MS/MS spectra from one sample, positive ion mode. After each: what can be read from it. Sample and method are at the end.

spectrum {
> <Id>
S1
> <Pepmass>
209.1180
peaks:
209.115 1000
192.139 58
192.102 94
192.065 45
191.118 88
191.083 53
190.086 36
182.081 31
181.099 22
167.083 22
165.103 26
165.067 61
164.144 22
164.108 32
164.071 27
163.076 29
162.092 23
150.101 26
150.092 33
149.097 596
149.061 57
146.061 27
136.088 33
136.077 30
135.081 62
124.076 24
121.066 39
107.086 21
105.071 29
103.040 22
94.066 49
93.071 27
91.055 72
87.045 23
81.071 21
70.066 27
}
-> Losses from the precursor: C2H4O2 to 149.097. Tentative formulas, best first: C12H17O3+ (score 0.54, explains 46%). Assuming C12H17O3+: peaks explained: 163.076 C10H11O2+, 149.097 C10H13O+, 149.061 C9H9O2+, 135.081 C9H11O+, 121.066 C8H9O+, 105.071 C8H9+, 93.071 C7H9+, 91.055 C7H7+. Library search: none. RT 2.8 min.

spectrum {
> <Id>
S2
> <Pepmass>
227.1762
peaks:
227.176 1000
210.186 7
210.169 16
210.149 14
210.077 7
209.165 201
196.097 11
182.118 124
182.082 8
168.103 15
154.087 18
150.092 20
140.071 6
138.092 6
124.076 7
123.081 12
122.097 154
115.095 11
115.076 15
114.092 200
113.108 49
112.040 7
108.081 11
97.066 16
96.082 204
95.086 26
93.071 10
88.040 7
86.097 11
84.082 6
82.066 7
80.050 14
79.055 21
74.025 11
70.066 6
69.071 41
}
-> Tentative composition C12H23N2O2+. This scan alone may not settle the call. Estimated probability 0.85. RT 3.3 min.
Assigned peaks: 227.176 C12H23N2O2+ (precursor); 210.149 C12H20NO2+ (NH3 lost); 209.165 C12H21N2O+ (H2O lost); 182.118 C10H16NO2+ (C2H7N lost); 168.103 C9H14NO2+ (C3H9N lost); 154.087 C8H12NO2+ (C4H11N lost); 150.092 C9H12NO+ (C3H11NO lost); 122.097 C8H12N+; 115.076 C6H11O2+; 114.092 C6H12NO+; 113.108 C6H13N2+; 108.081 C7H10N+; 97.066 C6H9O+; 96.082 C6H10N+; 95.086 C7H11+; 93.071 C7H9+; 86.097 C5H12N+; 80.050 C5H6N+; 79.055 C6H7+; 74.025 C2H4NO2+; 69.071 C5H9+

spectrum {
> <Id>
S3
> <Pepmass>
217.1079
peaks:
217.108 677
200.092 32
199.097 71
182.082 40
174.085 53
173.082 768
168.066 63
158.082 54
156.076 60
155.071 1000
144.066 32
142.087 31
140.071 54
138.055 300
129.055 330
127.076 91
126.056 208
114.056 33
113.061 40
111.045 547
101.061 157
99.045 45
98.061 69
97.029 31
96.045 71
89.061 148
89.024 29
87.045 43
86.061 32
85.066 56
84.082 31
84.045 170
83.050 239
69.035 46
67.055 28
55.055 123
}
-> Tentatively Lactone G (AA-DEG), O=C1CCCCC(=O)OCCOCCO1 or a related isomer (C10H16O5, [M+H]+). Estimated probability 0.60. RT 2.3 min.
Ranked candidates for C10H16O5 [M+H]+: Lactone G (AA-DEG), O=C1CCCCC(=O)OCCOCCO1 (0.35); not listed (0.65)
Assigned peaks: 217.108 C10H17O5+ (precursor); 199.097 C10H15O4+ (H2O lost); 173.082 C8H13O4+ (C2H4O lost); 155.071 C8H11O3+ (C2H6O2 lost); 129.055 C6H9O3+ (C4H8O2 lost); 127.076 C7H11O2+ (C3H6O3 lost); 111.045 C6H7O2+; 101.061 C5H9O2+; 99.045 C5H7O2+; 89.061 C4H9O2+; 87.045 C4H7O2+; 85.066 C5H9O+; 83.050 C5H7O+; 69.035 C4H5O+; 55.055 C4H7+

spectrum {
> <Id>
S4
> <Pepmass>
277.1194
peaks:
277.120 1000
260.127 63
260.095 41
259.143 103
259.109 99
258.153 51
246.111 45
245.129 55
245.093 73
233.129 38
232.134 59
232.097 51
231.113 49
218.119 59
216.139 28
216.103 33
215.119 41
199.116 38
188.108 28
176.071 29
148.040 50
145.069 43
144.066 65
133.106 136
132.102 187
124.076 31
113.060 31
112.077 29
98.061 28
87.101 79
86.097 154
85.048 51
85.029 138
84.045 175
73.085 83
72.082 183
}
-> Composition C14H17N2O4+; not identified further. Estimated probability 0.99. RT 3.4 min.
Assigned peaks: 277.120 C14H17N2O4+ (precursor); 259.109 C14H15N2O3+ (H2O lost); 245.093 C13H13N2O3+ (CH4O lost); 233.129 C13H17N2O2+ (CO2 lost); 232.097 C13H14NO3+ (CH3NO lost); 231.113 C13H15N2O2+ (CH2O2 lost); 218.119 C13H16NO2+ (CHNO2 lost); 216.103 C13H14NO2+ (CH3NO2 lost); 215.119 C13H15N2O+ (CH2O3 lost); 188.108 C12H14NO+ (C2H3NO3 lost); 176.071 C10H10NO2+; 148.040 C8H6NO2+; 144.066 C6H10NO3+; 124.076 C7H10NO+; 113.060 C6H9O2+; 112.077 C6H10NO+; 98.061 C5H8NO+; 86.097 C5H12N+; 85.029 C4H5O2+; 84.045 C4H6NO+; 72.082 C4H10N+

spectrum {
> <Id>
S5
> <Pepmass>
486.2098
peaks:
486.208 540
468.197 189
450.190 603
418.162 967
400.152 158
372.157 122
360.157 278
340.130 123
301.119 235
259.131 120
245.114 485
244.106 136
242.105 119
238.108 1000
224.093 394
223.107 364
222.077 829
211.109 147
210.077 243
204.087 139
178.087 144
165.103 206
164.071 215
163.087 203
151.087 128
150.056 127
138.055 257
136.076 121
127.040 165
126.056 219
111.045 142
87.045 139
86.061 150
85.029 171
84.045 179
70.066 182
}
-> Losses from the precursor: 2 H2O to 450.190. By mass alone: 87.045 C4H7O2+, 86.061 C4H8NO+, 85.029 C4H5O2+, 84.045 C4H6NO+, 70.066 C4H8N+. Tentative formulas, best first: C21H32N3O10+ (score 0.14, explains 100%). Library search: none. RT 2.3 min.

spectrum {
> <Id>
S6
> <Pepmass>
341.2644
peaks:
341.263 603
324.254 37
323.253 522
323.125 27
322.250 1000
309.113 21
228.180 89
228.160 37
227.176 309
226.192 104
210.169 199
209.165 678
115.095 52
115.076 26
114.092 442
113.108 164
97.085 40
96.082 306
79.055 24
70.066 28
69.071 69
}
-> Tentatively O=C1CCCCCNC(=O)CCCCCNC(=O)CCCCCN1 (C18H33N3O3, [M+H]+). The selected precursor is its M+1 isotope peak. Estimated probability 0.66. RT 4.0 min.

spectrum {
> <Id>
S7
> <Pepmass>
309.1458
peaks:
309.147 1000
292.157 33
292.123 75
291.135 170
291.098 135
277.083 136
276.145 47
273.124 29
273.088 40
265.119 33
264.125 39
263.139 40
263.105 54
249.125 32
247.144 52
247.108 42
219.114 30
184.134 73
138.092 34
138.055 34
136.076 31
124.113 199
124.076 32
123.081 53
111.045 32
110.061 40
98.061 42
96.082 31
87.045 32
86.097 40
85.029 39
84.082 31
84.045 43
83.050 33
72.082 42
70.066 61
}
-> C15H21N2O5+; most likely C15H20N2O5 as [M+H]+. No structure assigned. Estimated probability 0.83. RT 2.6 min.
Assigned peaks: 309.147 C15H21N2O5+ (precursor); 291.135 C15H19N2O4+ (H2O lost); 273.124 C15H17N2O3+ (2 H2O lost); 265.119 C13H17N2O4+ (C2H4O lost); 264.125 C14H18NO4+ (CH3NO lost); 263.139 C14H19N2O3+ (CH2O2 lost); 263.105 C13H15N2O4+ (C2H6O lost); 249.125 C13H17N2O3+ (C2H4O2 lost); 247.144 C14H19N2O2+ (CH2O3 lost); 247.108 C13H15N2O3+ (C2H6O2 lost); 219.114 C12H15N2O2+ (C3H6O3 lost); 184.134 C10H18NO2+; 138.092 C8H12NO+; 138.055 C7H8NO2+; 136.076 C8H10NO+; 124.113 C8H14N+; 124.076 C7H10NO+; 111.045 C6H7O2+; 110.061 C6H8NO+; 98.061 C5H8NO+; 96.082 C6H10N+; 87.045 C4H7O2+; 86.097 C5H12N+; 85.029 C4H5O2+; 84.082 C5H10N+; 84.045 C4H6NO+; 83.050 C5H7O+; 72.082 C4H10N+; 70.066 C4H8N+

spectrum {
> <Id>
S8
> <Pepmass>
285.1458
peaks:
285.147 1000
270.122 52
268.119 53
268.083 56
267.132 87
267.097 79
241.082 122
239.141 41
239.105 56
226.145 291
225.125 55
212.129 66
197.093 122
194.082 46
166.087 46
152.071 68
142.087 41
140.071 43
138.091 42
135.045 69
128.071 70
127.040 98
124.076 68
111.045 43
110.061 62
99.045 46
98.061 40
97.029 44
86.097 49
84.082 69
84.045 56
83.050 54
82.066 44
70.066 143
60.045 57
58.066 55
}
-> Composition C13H21N2O5+; not identified further. This scan alone may not settle the call. Estimated probability 0.93. RT 2.3 min.
Assigned peaks: 285.147 C13H21N2O5+ (precursor); 270.122 C12H18N2O5+•; 268.119 C13H18NO5+ (NH3 lost); 241.082 C10H13N2O5+ (C3H8 lost); 239.141 C12H19N2O3+ (CH2O2 lost); 239.105 C11H15N2O4+ (C2H6O lost); 226.145 C12H20NO3+ (CHNO2 lost); 225.125 C11H17N2O3+ (C2H4O2 lost); 212.129 C11H18NO3+ (C2H3NO2 lost); 197.093 C9H13N2O3+ (C4H8O2 lost); 194.082 C10H12NO3+ (C3H9NO2 lost); 166.087 C9H12NO2+; 152.071 C8H10NO2+; 142.087 C7H12NO2+; 140.071 C7H10NO2+; 138.091 C8H12NO+; 135.045 C8H7O2+; 128.071 C6H10NO2+; 127.040 C6H7O3+; 124.076 C7H10NO+; 111.045 C6H7O2+; 110.061 C6H8NO+; 99.045 C5H7O2+; 98.061 C5H8NO+; 97.029 C5H5O2+; 86.097 C5H12N+; 84.082 C5H10N+; 84.045 C4H6NO+; 83.050 C5H7O+; 82.066 C5H8N+; 70.066 C4H8N+; 60.045 C2H6NO+; 58.066 C3H8N+

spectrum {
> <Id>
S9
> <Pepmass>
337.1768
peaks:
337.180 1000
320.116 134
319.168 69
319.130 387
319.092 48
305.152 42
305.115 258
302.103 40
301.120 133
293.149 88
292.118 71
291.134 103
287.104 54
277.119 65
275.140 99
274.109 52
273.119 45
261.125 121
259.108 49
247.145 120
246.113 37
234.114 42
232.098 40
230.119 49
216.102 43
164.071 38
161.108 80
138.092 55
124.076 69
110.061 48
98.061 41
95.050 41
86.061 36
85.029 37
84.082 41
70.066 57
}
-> Composition C17H25N2O5+; not identified further. Another ion of the same compound would help confirm this. Estimated probability 0.91. RT 3.5 min.
Assigned peaks: 337.180 C17H25N2O5+ (precursor); 319.168 C17H23N2O4+ (H2O lost); 305.152 C16H21N2O4+ (CH4O lost); 293.149 C15H21N2O4+ (C2H4O lost); 292.118 C15H18NO5+ (C2H7N lost); 291.134 C15H19N2O4+ (C2H6O lost); 277.119 C14H17N2O4+ (C3H8O lost); 275.140 C15H19N2O3+ (C2H6O2 lost); 274.109 C15H16NO4+ (C2H9NO lost); 261.125 C14H17N2O3+ (C3H8O2 lost); 259.108 C14H15N2O3+ (C3H10O2 lost); 247.145 C14H19N2O2+ (C3H6O3 lost); 246.113 C14H16NO3+ (C3H9NO2 lost); 234.114 C13H16NO3+; 232.098 C13H14NO3+; 230.119 C14H16NO2+; 216.102 C13H14NO2+; 164.071 C9H10NO2+; 161.108 C10H13N2+; 138.092 C8H12NO+; 124.076 C7H10NO+; 110.061 C6H8NO+; 98.061 C5H8NO+; 95.050 C6H7O+; 86.061 C4H8NO+; 85.029 C4H5O2+; 84.082 C5H10N+; 70.066 C4H8N+

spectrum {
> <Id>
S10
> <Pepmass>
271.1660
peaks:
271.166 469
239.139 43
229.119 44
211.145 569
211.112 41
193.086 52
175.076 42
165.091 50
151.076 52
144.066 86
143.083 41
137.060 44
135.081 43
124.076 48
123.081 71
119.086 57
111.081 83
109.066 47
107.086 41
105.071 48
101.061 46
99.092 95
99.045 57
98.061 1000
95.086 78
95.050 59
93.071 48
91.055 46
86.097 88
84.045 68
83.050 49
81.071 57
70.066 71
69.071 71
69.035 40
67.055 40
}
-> Tentative composition C13H23N2O4+. Another ion of the same compound would help confirm this. Estimated probability 0.80. RT 4.3 min.
Assigned peaks: 271.166 C13H23N2O4+ (precursor); 239.139 C12H19N2O3+ (CH4O lost); 229.119 C10H17N2O4+ (C3H6 lost); 211.145 C11H19N2O2+ (C2H4O2 lost); 193.086 C11H13O3+ (C2H10N2O lost); 175.076 C11H11O2+ (C2H12N2O2 lost); 165.091 C10H13O2+; 151.076 C9H11O2+; 144.066 C6H10NO3+; 143.083 C6H11N2O2+; 137.060 C8H9O2+; 135.081 C9H11O+; 124.076 C7H10NO+; 119.086 C9H11+; 111.081 C7H11O+; 109.066 C7H9O+; 107.086 C8H11+; 105.071 C8H9+; 101.061 C5H9O2+; 99.092 C5H11N2+; 99.045 C5H7O2+; 98.061 C5H8NO+; 95.086 C7H11+; 95.050 C6H7O+; 93.071 C7H9+; 91.055 C7H7+; 86.097 C5H12N+; 84.045 C4H6NO+; 83.050 C5H7O+; 81.071 C6H9+; 70.066 C4H8N+; 69.071 C5H9+; 69.035 C4H5O+; 67.055 C5H7+

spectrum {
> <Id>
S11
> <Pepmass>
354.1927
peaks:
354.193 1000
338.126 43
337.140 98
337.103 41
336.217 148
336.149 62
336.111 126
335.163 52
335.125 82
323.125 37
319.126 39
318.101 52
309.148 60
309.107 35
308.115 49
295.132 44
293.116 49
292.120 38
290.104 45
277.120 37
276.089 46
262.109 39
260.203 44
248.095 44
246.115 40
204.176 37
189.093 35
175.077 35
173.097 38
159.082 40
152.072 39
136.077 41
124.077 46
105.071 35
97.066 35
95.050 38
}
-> By mass alone: 152.072 C8H10NO2+, 136.077 C8H10NO+, 124.077 C7H10NO+, 105.071 C8H9+, 97.066 C6H9O+, 95.050 C6H7O+. Formula: undetermined. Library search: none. RT 3.5 min.

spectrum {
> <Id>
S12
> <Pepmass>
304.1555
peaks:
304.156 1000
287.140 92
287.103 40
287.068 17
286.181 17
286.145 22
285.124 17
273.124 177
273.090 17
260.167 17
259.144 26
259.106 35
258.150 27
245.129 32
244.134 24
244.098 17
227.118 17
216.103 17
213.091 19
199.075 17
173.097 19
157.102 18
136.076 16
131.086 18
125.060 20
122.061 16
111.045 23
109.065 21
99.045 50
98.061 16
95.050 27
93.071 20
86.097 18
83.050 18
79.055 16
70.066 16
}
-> C17H22NO4+; most likely C17H21NO4 as [M+H]+. No structure assigned. RT 3.8 min.

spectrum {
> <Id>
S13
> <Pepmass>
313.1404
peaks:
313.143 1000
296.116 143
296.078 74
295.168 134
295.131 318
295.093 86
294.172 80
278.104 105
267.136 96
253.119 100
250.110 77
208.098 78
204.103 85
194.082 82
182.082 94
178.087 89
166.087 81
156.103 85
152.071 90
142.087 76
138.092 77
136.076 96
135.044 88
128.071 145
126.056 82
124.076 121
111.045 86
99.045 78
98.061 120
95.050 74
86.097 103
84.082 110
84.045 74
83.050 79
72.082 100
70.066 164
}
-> Losses from the precursor: NH3 to 296.116, H2O to 295.131, H2O + NH3 to 278.104, C2H4O2 to 253.119. Tentative formulas, best first: C14H21N2O6+ (score 0.89, explains 90%). Top candidate: [M+H]+ of C14H20N2O6. Assuming C14H21N2O6+: peaks explained: 296.116 C14H18NO6+, 295.131 C14H19N2O5+, 278.104 C14H16NO5+, 267.136 C13H19N2O4+, 253.119 C12H17N2O4+, 250.110 C13H16NO4+, 208.098 C11H14NO3+, 204.103 C12H14NO2+, 194.082 C10H12NO3+, 182.082 C9H12NO3+, 178.087 C10H12NO2+, 166.087 C9H12NO2+, 156.103 C8H14NO2+, 152.071 C8H10NO2+, 142.087 C7H12NO2+, 138.092 C8H12NO+, 136.076 C8H10NO+, 135.044 C8H7O2+, 128.071 C6H10NO2+, 126.056 C6H8NO2+, 124.076 C7H10NO+, 111.045 C6H7O2+, 99.045 C5H7O2+, 98.061 C5H8NO+, 95.050 C6H7O+, 86.097 C5H12N+, 84.082 C5H10N+, 84.045 C4H6NO+, 83.050 C5H7O+, 72.082 C4H10N+, 70.066 C4H8N+. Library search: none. RT 2.9 min.

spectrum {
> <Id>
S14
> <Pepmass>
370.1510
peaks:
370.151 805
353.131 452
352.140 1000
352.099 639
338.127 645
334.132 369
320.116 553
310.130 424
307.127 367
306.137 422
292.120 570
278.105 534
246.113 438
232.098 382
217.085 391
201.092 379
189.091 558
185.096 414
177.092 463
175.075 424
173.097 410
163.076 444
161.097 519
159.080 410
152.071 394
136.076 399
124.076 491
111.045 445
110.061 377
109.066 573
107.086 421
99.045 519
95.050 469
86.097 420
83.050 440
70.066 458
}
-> Tentative composition C17H24NO8+. Estimated probability 0.51. RT 4.0 min.
Assigned peaks: 370.151 C17H24NO8+ (precursor); 352.140 C17H22NO7+ (H2O lost); 338.127 C16H20NO7+ (CH4O lost); 334.132 C17H20NO6+ (2 H2O lost); 320.116 C16H18NO6+ (CH6O2 lost); 310.130 C15H20NO6+ (C2H4O2 lost); 306.137 C16H20NO5+ (CH2O2 + H2O lost); 292.120 C15H18NO5+ (C2H6O3 lost); 278.105 C14H16NO5+ (C3H8O3 lost); 246.113 C14H16NO3+; 232.098 C13H14NO3+; 217.085 C13H13O3+; 201.092 C13H13O2+; 189.091 C12H13O2+; 185.096 C13H13O+; 177.092 C11H13O2+; 175.075 C11H11O2+; 173.097 C12H13O+; 163.076 C10H11O2+; 161.097 C11H13O+; 159.080 C11H11O+; 152.071 C8H10NO2+; 136.076 C8H10NO+; 124.076 C7H10NO+; 111.045 C6H7O2+; 110.061 C6H8NO+; 109.066 C7H9O+; 107.086 C8H11+; 99.045 C5H7O2+; 95.050 C6H7O+; 86.097 C5H12N+; 83.050 C5H7O+; 70.066 C4H8N+

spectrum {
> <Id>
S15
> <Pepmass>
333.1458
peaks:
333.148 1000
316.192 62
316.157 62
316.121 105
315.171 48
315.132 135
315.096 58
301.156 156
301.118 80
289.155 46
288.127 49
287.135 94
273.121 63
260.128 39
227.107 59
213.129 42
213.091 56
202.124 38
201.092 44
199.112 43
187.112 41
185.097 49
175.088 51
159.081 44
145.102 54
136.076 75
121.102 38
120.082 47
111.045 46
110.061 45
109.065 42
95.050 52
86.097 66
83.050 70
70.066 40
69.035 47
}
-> Losses from the precursor: NH3 to 316.121, CO2 to 289.155. By mass alone: 145.102 C11H13+, 120.082 C8H10N+, 95.050 C6H7O+, 86.097 C5H12N+, 83.050 C5H7O+, 70.066 C4H8N+, 69.035 C4H5O+. Formula: undetermined. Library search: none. RT 4.1 min.

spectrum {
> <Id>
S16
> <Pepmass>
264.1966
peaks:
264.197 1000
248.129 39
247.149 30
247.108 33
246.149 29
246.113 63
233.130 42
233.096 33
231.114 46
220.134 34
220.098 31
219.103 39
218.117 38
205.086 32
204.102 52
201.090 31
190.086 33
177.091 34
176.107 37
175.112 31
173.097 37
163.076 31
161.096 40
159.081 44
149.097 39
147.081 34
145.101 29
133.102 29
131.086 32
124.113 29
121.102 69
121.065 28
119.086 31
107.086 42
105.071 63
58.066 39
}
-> C16H26NO2+; most likely C16H25NO2 as [M+H]+. No structure assigned. Estimated probability 0.81. RT 4.3 min.
Assigned peaks: 264.197 C16H26NO2+ (precursor); 220.134 C13H18NO2+ (C3H8 lost); 177.091 C11H13O2+ (C5H13N lost); 176.107 C11H14NO+ (C5H12O lost); 175.112 C12H15O+ (C4H11NO lost); 163.076 C10H11O2+; 161.096 C11H13O+; 149.097 C10H13O+; 147.081 C10H11O+; 145.101 C11H13+; 131.086 C10H11+; 124.113 C8H14N+; 121.065 C8H9O+; 119.086 C9H11+; 107.086 C8H11+; 105.071 C8H9+; 58.066 C3H8N+

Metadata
Listed for the study as a whole: Synechococcus, environmental samples
Acquired on: Q Exactive
Sample: method: Pos mode, MS2
Study: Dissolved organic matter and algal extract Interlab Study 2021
